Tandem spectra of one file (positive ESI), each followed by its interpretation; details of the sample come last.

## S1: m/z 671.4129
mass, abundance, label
70.0702, 4, 
120.0854, 5, 
171.1521, 4, 
195.1167, 3, 
197.1335, 4, C15H17+
199.1145, 3, 
199.1463, 4, 
217.1350, 8, C13H17N2O+
229.1561, 4, 
244.1325, 3, 
245.1172, 11, C15H17O3+
263.1422, 5, C19H19O+
279.1753, 4, 
280.1724, 4, 
296.2014, 5, C20H26NO+
298.1783, 5, 
342.1891, 6, C17H28NO6+
360.1956, 9, C24H26NO2+
361.1982, 3, 
376.2255, 21, 
398.2391, 3, 
473.2768, 100, C25H37N4O5+
474.2812, 30, 
475.2863, 5, 
497.3093, 3, 
ID: [M+H]+ of C35H54N6O7; a weak lead is CC(C)CC(NC(=O)C(Cc1ccccc1)NC(=O)C1CCCN1C(=O)C1CCCN1C(=O)C(NC(=O)C(N)C(C)C)C(C)C)C(=O)O or something close to it. Likely class: Polypeptides. Eluted at 3.8 min.
Candidates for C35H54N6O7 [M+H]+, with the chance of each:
CC(C)CC(NC(=O)C(Cc1ccccc1)NC(=O)C1CCCN1C(=O)C1CCCN1C(=O)C(NC(=O)C(N)C(C)C)C(C)C)C(=O)O: 0.56
CCC(C)C(NC(=O)C(Cc1ccccc1)NC(=O)C1CCCN1C(=O)C1CCCN1C(=O)C(NC(=O)C(N)C(C)C)C(C)C)C(=O)O (in silico): 0.05
something else: 0.39

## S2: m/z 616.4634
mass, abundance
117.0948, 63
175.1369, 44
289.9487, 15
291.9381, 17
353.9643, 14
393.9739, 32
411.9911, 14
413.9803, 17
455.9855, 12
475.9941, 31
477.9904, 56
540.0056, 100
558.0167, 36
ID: Best ion formula, uncertain: C30H66NO11+. This scan alone may not settle the call. Some main peaks are unassigned, so the spectrum may be mixed. Eluted at 4.9 min.

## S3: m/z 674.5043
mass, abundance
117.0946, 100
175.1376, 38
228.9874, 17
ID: The ion is C33H72NO12+. This scan alone may not settle the call. Some main peaks are unassigned, so the spectrum may be mixed. Eluted at 5.2 min.

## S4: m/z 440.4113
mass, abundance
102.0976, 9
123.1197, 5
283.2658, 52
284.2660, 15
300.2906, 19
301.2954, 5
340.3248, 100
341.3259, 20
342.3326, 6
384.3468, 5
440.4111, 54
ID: The ion is C27H54NO3+. This scan alone may not settle the call. Eluted at 5.9 min.

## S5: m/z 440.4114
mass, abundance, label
81.0767, 2, 
85.0714, 6, 
95.0904, 5, 
102.0969, 19, 
123.1197, 9, 
128.1110, 3, 
184.1725, 3, 
283.2665, 59, 
284.2692, 10, 
300.2923, 15, C18H38NO2+
301.2921, 3, 
340.3233, 100, C21H42NO2+
341.3253, 24, 
342.3268, 2, 
366.3396, 2, 
384.3545, 3, 
440.4117, 58, precursor
ID: C27H54NO3+; most likely C27H53NO3 as [M+H]+. No structure assigned. This scan alone may not settle the call. Eluted at 5.9 min.
Candidates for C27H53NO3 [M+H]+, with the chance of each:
CCCCCCCCCCCCCCCC(=O)OCCN1C(C)(C)CC(O)CC1(C)C (in silico): 0.18
something else: 0.82

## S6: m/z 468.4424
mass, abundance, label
102.0976, 16, 
123.1266, 6, 
133.0908, 21, 
239.1526, 5, 
283.1755, 9, 
311.2967, 51, C20H39O2+
312.2993, 17, 
313.3033, 5, 
328.3250, 17, 
329.3265, 7, 
368.3537, 100, C23H46NO2+
369.3576, 25, 
468.4432, 61, precursor
ID: [M+H]+ of C29H57NO3; a weak lead is CCCCCCCCCCCCCCCCCC(=O)OCCN1C(C)(C)CC(O)CC1(C)C or something close to it. Likely class: Fatty Acyls. Eluted at 6.3 min.
Candidates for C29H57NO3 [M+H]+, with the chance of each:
CCCCCCCCCCCCCCCCCC(=O)OCCN1C(C)(C)CC(O)CC1(C)C: 0.61
something else: 0.39

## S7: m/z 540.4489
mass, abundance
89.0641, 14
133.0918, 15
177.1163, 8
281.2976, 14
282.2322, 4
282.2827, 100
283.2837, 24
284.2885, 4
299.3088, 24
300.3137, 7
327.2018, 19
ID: Best ion formula, uncertain: C28H62NO8+. Some main peaks are unassigned, so the spectrum may be mixed. Eluted at 6.9 min.

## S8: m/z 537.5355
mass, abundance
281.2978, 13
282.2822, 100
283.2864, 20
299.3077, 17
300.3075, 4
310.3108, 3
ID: The ion is C34H69N2O2+. This scan alone may not settle the call. Some main peaks are unassigned, so the spectrum may be mixed. Eluted at 7.0 min.

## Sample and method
Source: Staphylococcus aureus
Instrument: maXis
Preparation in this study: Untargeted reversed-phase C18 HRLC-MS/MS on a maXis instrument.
Medium: CA-MHB
Method: RP-C18 untargeted HRLC-MS/MS, maXis
Data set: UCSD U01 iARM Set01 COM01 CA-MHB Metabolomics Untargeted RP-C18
Keywords: UCSD U01
